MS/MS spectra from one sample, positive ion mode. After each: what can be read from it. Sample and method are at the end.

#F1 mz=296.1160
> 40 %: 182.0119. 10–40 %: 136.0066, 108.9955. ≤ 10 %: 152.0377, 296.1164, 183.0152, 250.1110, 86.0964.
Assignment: Likely formula C11H21NO6S ([M+H]+, ion C11H22NO6S+). Class: Carboxylic acids and derivatives. (p = 0.88). Retention 1.9 min.
Ranked candidates for C11H21NO6S [M+H]+: CCCCCC(=O)CC(NCCS(=O)(=O)O)C(=O)O (in silico) 0.19; other 0.81
Peaks: 108.9955: C2H5O3S+ (loss of C9H17NO3); 136.0066: C3H6NO3S+ (loss of C8H16O3); 152.0377: C4H10NO3S+ (loss of C7H12O3); 182.0119: C4H8NO5S+ (loss of C7H14O); 296.1164: C11H22NO6S+ (precursor)

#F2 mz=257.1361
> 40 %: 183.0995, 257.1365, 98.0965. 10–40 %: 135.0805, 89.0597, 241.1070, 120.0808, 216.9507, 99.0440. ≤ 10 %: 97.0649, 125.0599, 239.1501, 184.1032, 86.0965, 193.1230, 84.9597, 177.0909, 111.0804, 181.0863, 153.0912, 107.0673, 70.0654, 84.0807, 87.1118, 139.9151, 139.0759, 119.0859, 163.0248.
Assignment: Small ions: 120.0808 C8H10N+, 119.0859 C9H11+, 98.0965 C6H12N+, 89.0597 C4H9O2+, 86.0965 C5H12N+, 84.0807 C5H10N+, 70.0654 C4H8N+. Retention 1.9 min.

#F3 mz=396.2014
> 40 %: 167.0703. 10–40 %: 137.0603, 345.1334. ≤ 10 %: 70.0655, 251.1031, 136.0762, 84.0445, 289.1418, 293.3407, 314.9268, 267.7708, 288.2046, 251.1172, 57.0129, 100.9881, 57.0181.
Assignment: Tentative composition C20H30NO7+. This scan alone may not settle the call. (p = 0.80). Retention 1.9 min.
Peaks: 137.0603: C8H9O2+; 167.0703: C9H11O3+

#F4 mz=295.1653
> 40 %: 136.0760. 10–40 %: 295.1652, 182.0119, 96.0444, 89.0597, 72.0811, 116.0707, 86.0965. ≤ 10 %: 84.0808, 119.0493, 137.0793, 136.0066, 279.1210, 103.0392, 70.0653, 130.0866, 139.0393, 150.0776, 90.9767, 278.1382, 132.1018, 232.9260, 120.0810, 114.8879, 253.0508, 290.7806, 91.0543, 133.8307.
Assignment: [M+H]+ of C15H22N2O4; probably H-Tyr-Leu-OH, CC(C)CC(NC(=O)C(N)Cc1ccc(O)cc1)C(=O)O or a near isomer. Class: Carboxylic acids and derivatives. (p = 0.86). Retention 2.1 min.
Ranked candidates for C15H22N2O4 [M+H]+: H-Tyr-Ile-OH, CCC(C)C(NC(=O)C(N)Cc1ccc(O)cc1)C(=O)O 0.11; H-Tyr-Leu-OH, CC(C)CC(NC(=O)C(N)Cc1ccc(O)cc1)C(=O)O 0.10; other 0.79
Peaks: 70.0653: C4H8N+; 72.0811: C4H10N+; 84.0808: C5H10N+; 86.0965: C5H12N+; 96.0444: C5H6NO+ (loss of C10H17NO3); 103.0392: C4H7O3+ (loss of C11H16N2O); 116.0707: C5H10NO2+ (loss of C10H13NO2); 119.0493: C8H7O+ (loss of C7H16N2O3); 130.0866: C6H12NO2+ (loss of C9H11NO2); 136.0760: C8H10NO+ (loss of C7H13NO3); 139.0393: C7H7O3+ (loss of C8H16N2O); 295.1652: C15H23N2O4+ (precursor)

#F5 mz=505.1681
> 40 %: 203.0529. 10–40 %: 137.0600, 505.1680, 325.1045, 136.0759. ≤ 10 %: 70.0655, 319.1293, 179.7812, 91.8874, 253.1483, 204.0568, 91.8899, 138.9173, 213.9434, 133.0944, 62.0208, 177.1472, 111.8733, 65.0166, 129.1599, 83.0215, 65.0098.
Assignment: Likely formula C23H30O11 ([M+Na]+, ion C23H30NaO11+). (p = 0.85). Retention 2.1 min.
Peaks: 137.0600: C8H9O2+; 203.0529: C6H12NaO6+; 325.1045: C17H18NaO5+ (loss of C6H12O6); 505.1680: C23H30NaO11+ (precursor)

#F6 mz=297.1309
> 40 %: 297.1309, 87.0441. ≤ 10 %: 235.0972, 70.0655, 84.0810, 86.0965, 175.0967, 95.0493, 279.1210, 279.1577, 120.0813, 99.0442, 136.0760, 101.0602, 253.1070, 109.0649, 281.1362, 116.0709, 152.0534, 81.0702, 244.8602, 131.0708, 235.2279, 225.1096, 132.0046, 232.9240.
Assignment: Mass differences fit H2O to 279.1210. Small ions: 136.0760 C8H10NO+, 131.0708 C6H11O3+, 120.0813 C8H10N+, 116.0709 C5H10NO2+, 109.0649 C7H9O+, 101.0602 C5H9O2+, 99.0442 C5H7O2+, 95.0493 C6H7O+, 87.0441 C4H7O2+, 86.0965 C5H12N+, 84.0810 C5H10N+, 81.0702 C6H9+, 70.0655 C4H8N+. Commonly read as 86.0965 (leucine or isoleucine immonium), 84.0810 (lysine or pipecolate immonium), 70.0655 (proline immonium), though other structures fit. Retention 2.1 min.

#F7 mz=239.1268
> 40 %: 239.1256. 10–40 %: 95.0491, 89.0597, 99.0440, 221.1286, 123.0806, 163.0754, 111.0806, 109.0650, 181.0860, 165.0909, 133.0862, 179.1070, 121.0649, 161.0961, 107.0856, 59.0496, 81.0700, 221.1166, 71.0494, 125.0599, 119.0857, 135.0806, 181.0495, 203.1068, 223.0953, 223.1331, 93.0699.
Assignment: Mass differences fit H2O to 221.1166, 2 H2O to 203.1068, C2H4O2 to 179.1070, C5H8O4 to 107.0856. Small ions: 135.0806 C9H11O+, 133.0862 C6H13O3+, 125.0599 C7H9O2+, 123.0806 C8H11O+, 121.0649 C8H9O+, 119.0857 C9H11+, 111.0806 C7H11O+, 109.0650 C7H9O+, 107.0856 C8H11+, 99.0440 C5H7O2+, 95.0491 C6H7O+, 93.0699 C7H9+, 89.0597 C4H9O2+, 81.0700 C6H9+, 71.0494 C4H7O+, 59.0496 C3H7O+. Commonly read as 133.0862 (polyethylene glycol unit), 89.0597 (polyethylene glycol unit), though other structures fit. Retention 2.2 min.

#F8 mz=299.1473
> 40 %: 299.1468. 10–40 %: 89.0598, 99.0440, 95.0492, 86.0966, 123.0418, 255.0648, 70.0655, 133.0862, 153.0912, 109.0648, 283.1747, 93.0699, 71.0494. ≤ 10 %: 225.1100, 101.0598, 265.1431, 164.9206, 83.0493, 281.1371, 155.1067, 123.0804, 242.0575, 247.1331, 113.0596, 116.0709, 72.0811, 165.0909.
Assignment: Mass differences fit H2O to 281.1371. Small ions: 155.1067 C9H15O2+, 153.0912 C9H13O2+, 133.0862 C6H13O3+, 123.0804 C8H11O+, 116.0709 C5H10NO2+, 113.0596 C6H9O2+, 109.0648 C7H9O+, 101.0598 C5H9O2+, 99.0440 C5H7O2+, 95.0492 C6H7O+, 93.0699 C7H9+, 89.0598 C4H9O2+, 86.0966 C5H12N+, 83.0493 C5H7O+, 72.0811 C4H10N+, 71.0494 C4H7O+, 70.0655 C4H8N+. Commonly read as 133.0862 (polyethylene glycol unit), 89.0598 (polyethylene glycol unit), 86.0966 (leucine or isoleucine immonium), though other structures fit. Retention 2.3 min.

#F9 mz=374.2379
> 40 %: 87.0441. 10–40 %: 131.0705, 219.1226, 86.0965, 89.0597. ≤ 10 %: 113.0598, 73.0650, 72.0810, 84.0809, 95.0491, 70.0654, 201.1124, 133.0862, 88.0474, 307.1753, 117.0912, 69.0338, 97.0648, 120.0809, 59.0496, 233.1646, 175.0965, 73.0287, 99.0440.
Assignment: Tentative composition C15H36NO9+. (p = 0.66). Retention 2.3 min.
Ranked candidates for C15H32O9 [M+NH4]+: COC(O)COCCOCCOCCOCCOCCOCCO 0.41; other 0.59
Peaks: 73.0650: C4H9O+; 87.0441: C4H7O2+; 89.0597: C4H9O2+; 113.0598: C6H9O2+; 131.0705: C6H11O3+

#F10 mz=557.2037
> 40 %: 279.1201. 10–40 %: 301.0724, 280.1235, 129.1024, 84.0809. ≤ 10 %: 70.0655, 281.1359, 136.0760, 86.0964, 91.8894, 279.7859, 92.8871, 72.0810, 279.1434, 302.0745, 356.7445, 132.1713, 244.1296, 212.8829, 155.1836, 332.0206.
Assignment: Small ions: 129.1024 C6H13N2O+, 84.0809 C5H10N+, 70.0655 C4H8N+. Retention 2.4 min.

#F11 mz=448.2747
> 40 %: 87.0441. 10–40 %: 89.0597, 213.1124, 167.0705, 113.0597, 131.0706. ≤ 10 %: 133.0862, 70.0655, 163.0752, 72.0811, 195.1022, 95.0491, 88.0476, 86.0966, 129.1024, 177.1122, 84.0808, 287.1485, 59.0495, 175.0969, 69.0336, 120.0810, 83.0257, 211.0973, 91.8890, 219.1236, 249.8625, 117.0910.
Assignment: Tentative composition C18H42NO11+. (p = 0.62). Retention 2.4 min.
Peaks: 87.0441: C4H7O2+; 89.0597: C4H9O2+; 95.0491: C6H7O+; 113.0597: C6H9O2+; 131.0706: C6H11O3+; 133.0862: C6H13O3+; 163.0752: C10H11O2+; 167.0705: C9H11O3+; 177.1122: C8H17O4+; 195.1022: C11H15O3+; 213.1124: C11H17O4+

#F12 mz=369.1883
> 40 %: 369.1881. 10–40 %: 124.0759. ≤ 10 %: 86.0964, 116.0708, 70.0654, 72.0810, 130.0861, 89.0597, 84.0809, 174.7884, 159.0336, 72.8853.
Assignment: Small ions: 130.0861 C6H12NO2+, 124.0759 C7H10NO+, 116.0708 C5H10NO2+, 89.0597 C4H9O2+, 86.0964 C5H12N+, 84.0809 C5H10N+, 72.0810 C4H10N+, 70.0654 C4H8N+. Commonly read as 89.0597 (polyethylene glycol unit), 86.0964 (leucine or isoleucine immonium), 84.0809 (lysine or pipecolate immonium), though other structures fit. Retention 2.5 min.

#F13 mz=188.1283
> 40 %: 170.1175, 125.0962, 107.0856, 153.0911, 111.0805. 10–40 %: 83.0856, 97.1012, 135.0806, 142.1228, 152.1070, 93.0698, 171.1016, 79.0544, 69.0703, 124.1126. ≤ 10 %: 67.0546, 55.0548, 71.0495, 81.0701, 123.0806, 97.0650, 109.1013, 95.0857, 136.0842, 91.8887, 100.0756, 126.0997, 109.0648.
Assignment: Tentatively 9-amino-9-oxononanoic acid, NC(=O)CCCCCCCC(=O)O (C9H17NO3, [M+H]+). Class: Fatty Acyls. (p = 0.51). Retention 2.5 min.
Ranked candidates for C9H17NO3 [M+H]+: 9-amino-9-oxononanoic acid, NC(=O)CCCCCCCC(=O)O 0.51; 8-amino-7-oxononanoic acid, CC(N)C(=O)CCCCCC(=O)O 0.07; 8-amino-2-methyl-8-oxooctanoic acid, CC(CCCCCC(N)=O)C(=O)O 0.05; other 0.37
Peaks: 55.0548: C4H7+ (loss of C5H11NO3); 67.0546: C5H7+ (loss of C4H11NO3); 69.0703: C5H9+ (loss of C4H9NO3); 71.0495: C4H7O+ (loss of C5H11NO2); 79.0544: C6H7+ (loss of C3H11NO3); 81.0701: C6H9+ (loss of C3H9NO3); 83.0856: C6H11+ (loss of C3H7NO3); 93.0698: C7H9+ (loss of C2H9NO3); 95.0857: C7H11+ (loss of C2H7NO3); 97.0650: C6H9O+ (loss of C3H9NO2); 97.1012: C7H13+ (loss of C2H5NO3); 100.0756: C5H10NO+ (loss of C4H8O2); 107.0856: C8H11+ (loss of CH7NO3); 109.0648: C7H9O+ (loss of C2H9NO2); 109.1013: C8H13+ (loss of CH5NO3); 111.0805: C7H11O+ (loss of C2H7NO2); 123.0806: C8H11O+ (loss of CH7NO2); 124.1126: C8H14N+ (loss of CH2O2 + H2O); 125.0962: C8H13O+ (loss of CH5NO2); 135.0806: C9H11O+ (loss of 2 H2O + NH3); 142.1228: C8H16NO+ (loss of CH2O2); 152.1070: C9H14NO+ (loss of 2 H2O); 153.0911: C9H13O2+ (loss of H2O + NH3); 170.1175: C9H16NO2+ (loss of H2O); 171.1016: C9H15O3+ (loss of NH3)

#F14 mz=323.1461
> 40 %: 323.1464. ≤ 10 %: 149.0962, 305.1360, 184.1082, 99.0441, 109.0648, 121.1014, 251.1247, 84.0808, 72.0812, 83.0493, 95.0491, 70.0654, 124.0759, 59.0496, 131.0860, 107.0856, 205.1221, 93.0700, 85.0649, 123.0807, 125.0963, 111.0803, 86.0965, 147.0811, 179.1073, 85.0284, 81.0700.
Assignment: Tentative composition C13H19N6O4+. This scan alone may not settle the call. (p = 0.67). Retention 2.6 min.
Ranked candidates for C13H18N6O4 [M+H]+: CCN(CC)CCNc1n[n+]([O-])c2cc([N+](=O)[O-])ccc2[n+]1[O-] 0.27; other 0.73
Peaks: 59.0496: C3H7O+; 70.0654: C4H8N+; 72.0812: C4H10N+; 81.0700: C6H9+; 83.0493: C5H7O+; 84.0808: C5H10N+; 85.0284: C4H5O2+; 85.0649: C5H9O+; 86.0965: C5H12N+; 93.0700: C7H9+; 95.0491: C6H7O+; 99.0441: C5H7O2+; 107.0856: C8H11+; 109.0648: C7H9O+; 111.0803: C7H11O+; 121.1014: C9H13+; 123.0807: C8H11O+; 124.0759: C7H10NO+ (loss of C6H9N5O3); 125.0963: C8H13O+ (loss of C5H6N6O3); 184.1082: C8H14N3O2+ (loss of C5H5N3O2); 205.1221: C11H15N3O+•; 251.1247: C10H15N6O2+ (loss of C3H4O2); 305.1360: C13H17N6O3+ (loss of H2O); 323.1464: C13H19N6O4+ (precursor)

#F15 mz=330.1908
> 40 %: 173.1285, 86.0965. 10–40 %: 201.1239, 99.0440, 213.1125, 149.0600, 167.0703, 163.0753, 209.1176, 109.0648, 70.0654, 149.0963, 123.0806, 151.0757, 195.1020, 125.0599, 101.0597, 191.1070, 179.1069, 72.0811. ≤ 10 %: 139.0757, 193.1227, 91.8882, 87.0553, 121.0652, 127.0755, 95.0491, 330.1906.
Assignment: Small ions: 173.1285 C8H17N2O2+, 151.0757 C9H11O2+, 149.0963 C10H13O+, 139.0757 C8H11O2+, 127.0755 C7H11O2+, 125.0599 C7H9O2+, 123.0806 C8H11O+, 121.0652 C8H9O+, 109.0648 C7H9O+, 101.0597 C5H9O2+, 99.0440 C5H7O2+, 95.0491 C6H7O+, 87.0553 C3H7N2O+, 86.0965 C5H12N+, 72.0811 C4H10N+, 70.0654 C4H8N+. Commonly read as 86.0965 (leucine or isoleucine immonium), though other structures fit. Retention 2.6 min.

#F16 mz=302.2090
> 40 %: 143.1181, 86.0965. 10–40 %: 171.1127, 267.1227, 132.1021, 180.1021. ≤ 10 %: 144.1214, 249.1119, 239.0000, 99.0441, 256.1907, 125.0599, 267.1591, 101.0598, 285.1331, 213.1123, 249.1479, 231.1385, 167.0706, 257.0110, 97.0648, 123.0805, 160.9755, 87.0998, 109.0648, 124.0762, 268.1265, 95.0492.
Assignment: Tentative composition C14H28N3O4+. (p = 0.69). Retention 2.6 min.
Peaks: 86.0965: C5H12N+; 99.0441: C5H7O2+; 101.0598: C5H9O2+; 125.0599: C7H9O2+ (loss of C7H19N3O2); 132.1021: C6H14NO2+ (loss of C8H14N2O2); 143.1181: C7H15N2O+ (loss of C7H13NO3); 171.1127: C8H15N2O2+ (loss of C6H13NO2)

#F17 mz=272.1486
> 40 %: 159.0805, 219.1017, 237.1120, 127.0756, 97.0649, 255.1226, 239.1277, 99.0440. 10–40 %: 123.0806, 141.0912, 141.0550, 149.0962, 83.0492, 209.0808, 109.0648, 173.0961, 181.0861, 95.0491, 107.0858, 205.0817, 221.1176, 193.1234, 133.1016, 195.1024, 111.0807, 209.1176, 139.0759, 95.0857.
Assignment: Likely formula C13H18O5 ([M+NH4]+, ion C13H22NO5+). (p = 0.75). Retention 2.7 min.
Peaks: 83.0492: C5H7O+ (loss of C8H15NO4); 95.0491: C6H7O+ (loss of C7H15NO4); 95.0857: C7H11+ (loss of C6H11NO5); 97.0649: C6H9O+ (loss of C7H13NO4); 99.0440: C5H7O2+ (loss of C8H15NO3); 107.0858: C8H11+ (loss of C5H11NO5); 109.0648: C7H9O+ (loss of C6H13NO4); 111.0807: C7H11O+ (loss of C6H11NO4); 123.0806: C8H11O+ (loss of C5H11NO4); 127.0756: C7H11O2+ (loss of C6H11NO3); 133.1016: C10H13+ (loss of C3H9NO5); 139.0759: C8H11O2+ (loss of C5H11NO3); 141.0550: C7H9O3+ (loss of C6H13NO2); 141.0912: C8H13O2+ (loss of C5H9NO3); 149.0962: C10H13O+ (loss of C3H9NO4); 159.0805: C11H11O+ (loss of C2H11NO4); 173.0961: C12H13O+ (loss of CH9NO4); 181.0861: C10H13O3+ (loss of C3H9NO2); 193.1234: C12H17O2+ (loss of CH5NO3); 195.1024: C11H15O3+ (loss of C2H7NO2); 209.0808: C11H13O4+ (loss of C2H9NO); 209.1176: C12H17O3+ (loss of CH5NO2); 219.1017: C13H15O3+ (loss of 2 H2O + NH3); 237.1120: C13H17O4+ (loss of H2O + NH3); 255.1226: C13H19O5+ (loss of NH3)

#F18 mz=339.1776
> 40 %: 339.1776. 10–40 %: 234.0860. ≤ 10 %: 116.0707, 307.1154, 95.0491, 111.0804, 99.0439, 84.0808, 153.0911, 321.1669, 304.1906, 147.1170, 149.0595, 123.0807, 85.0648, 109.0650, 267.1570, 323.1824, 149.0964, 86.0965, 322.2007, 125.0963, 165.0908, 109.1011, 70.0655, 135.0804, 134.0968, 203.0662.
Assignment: Mass differences fit H2O to 321.1669. Small ions: 149.0964 C10H13O+, 147.1170 C11H15+, 135.0804 C9H11O+, 134.0968 C9H12N+, 125.0963 C8H13O+, 123.0807 C8H11O+, 116.0707 C5H10NO2+, 111.0804 C7H11O+, 109.1011 C8H13+, 109.0650 C7H9O+, 99.0439 C5H7O2+, 95.0491 C6H7O+, 86.0965 C5H12N+, 85.0648 C5H9O+, 84.0808 C5H10N+, 70.0655 C4H8N+. Commonly read as 86.0965 (leucine or isoleucine immonium), 84.0808 (lysine or pipecolate immonium), 70.0655 (proline immonium), though other structures fit. Retention 2.7 min.

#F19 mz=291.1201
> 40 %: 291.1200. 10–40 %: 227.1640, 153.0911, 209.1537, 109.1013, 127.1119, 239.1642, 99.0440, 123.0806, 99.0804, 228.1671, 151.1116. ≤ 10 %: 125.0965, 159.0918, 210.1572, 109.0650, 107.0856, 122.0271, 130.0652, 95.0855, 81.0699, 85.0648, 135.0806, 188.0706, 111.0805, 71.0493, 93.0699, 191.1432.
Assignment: Likely formula C14H20O5 ([M+Na]+, ion C14H20NaO5+). (p = 0.71). Retention 2.8 min.
Peaks: 71.0493: C4H7O+; 81.0699: C6H9+; 85.0648: C5H9O+; 93.0699: C7H9+ (loss of C7H11NaO5); 95.0855: C7H11+ (loss of C7H9NaO5); 99.0440: C5H7O2+ (loss of C9H13NaO3); 99.0804: C6H11O+ (loss of C8H9NaO4); 107.0856: C8H11+ (loss of C6H9NaO5); 109.0650: C7H9O+ (loss of C7H11NaO4); 109.1013: C8H13+ (loss of C6H7NaO5); 111.0805: C7H11O+ (loss of C7H9NaO4); 123.0806: C8H11O+ (loss of C6H9NaO4); 125.0965: C8H13O+ (loss of C6H7NaO4); 127.1119: C8H15O+ (loss of C6H5NaO4); 135.0806: C9H11O+ (loss of C5H9NaO4); 151.1116: C10H15O+ (loss of C4H5NaO4); 153.0911: C9H13O2+ (loss of C5H7NaO3); 291.1200: C14H20NaO5+ (precursor)

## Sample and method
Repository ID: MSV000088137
